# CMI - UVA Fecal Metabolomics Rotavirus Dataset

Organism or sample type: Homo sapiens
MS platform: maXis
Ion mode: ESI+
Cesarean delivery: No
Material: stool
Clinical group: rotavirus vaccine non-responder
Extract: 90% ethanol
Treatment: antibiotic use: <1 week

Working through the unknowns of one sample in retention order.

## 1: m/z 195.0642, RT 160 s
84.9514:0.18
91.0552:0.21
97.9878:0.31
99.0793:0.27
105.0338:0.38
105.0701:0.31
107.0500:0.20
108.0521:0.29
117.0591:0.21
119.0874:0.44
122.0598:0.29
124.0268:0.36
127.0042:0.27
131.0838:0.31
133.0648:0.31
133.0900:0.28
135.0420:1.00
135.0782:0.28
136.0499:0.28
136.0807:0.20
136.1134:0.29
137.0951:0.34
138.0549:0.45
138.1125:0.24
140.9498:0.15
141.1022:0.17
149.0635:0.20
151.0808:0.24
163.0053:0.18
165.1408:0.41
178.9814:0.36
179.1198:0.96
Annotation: Composition C8H12NaO4+; not identified further. Another ion of the same compound would help confirm this. Some main peaks are unassigned, so the spectrum may be mixed.

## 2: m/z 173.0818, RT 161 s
81.0399:0.03
83.0487:0.33 (C5H7O+ (loss of C3H6O3))
85.0692:0.04
88.0796:0.04
93.0746:0.03
97.0653:0.11 (C6H9O+ (loss of C2H4O3))
99.0440:1.00 (C5H7O2+ (loss of C3H6O2))
99.0833:0.08
100.0490:0.11
100.1205:0.03
100.9928:0.03
101.0604:0.05 (C5H9O2+ (loss of C3H4O2))
108.0801:0.03
113.0625:0.03
114.0549:0.04
115.0760:0.03
126.0938:0.28
127.0412:0.16
127.0757:0.71 (C7H11O2+ (loss of CH2O2))
127.1050:0.06
128.0851:0.08
128.1066:0.03
129.0553:0.03
131.0358:0.04
133.0353:0.03
137.0597:0.03
143.0205:0.03
147.0328:0.06
151.1219:0.03
155.1030:0.05
156.1039:0.03
156.1390:0.09
157.0184:0.07
160.0795:0.03
164.0609:0.04
173.0855:0.05
Annotation: Tentative composition C8H13O4+. A better scan would help confirm this.

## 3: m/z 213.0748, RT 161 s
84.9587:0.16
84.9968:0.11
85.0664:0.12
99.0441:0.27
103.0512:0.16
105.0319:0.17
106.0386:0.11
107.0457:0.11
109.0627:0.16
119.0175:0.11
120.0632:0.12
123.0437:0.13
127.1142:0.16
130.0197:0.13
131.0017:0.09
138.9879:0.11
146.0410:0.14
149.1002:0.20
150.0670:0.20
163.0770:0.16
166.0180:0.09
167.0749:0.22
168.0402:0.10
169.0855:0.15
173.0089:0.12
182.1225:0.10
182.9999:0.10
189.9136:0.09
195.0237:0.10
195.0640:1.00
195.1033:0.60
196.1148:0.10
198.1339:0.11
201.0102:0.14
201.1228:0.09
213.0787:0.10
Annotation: Precursor loses H2O to 195.0640, CO2 to 169.0855. Fragments with one fitting formula: 168.0402 C6H6N3O3+.
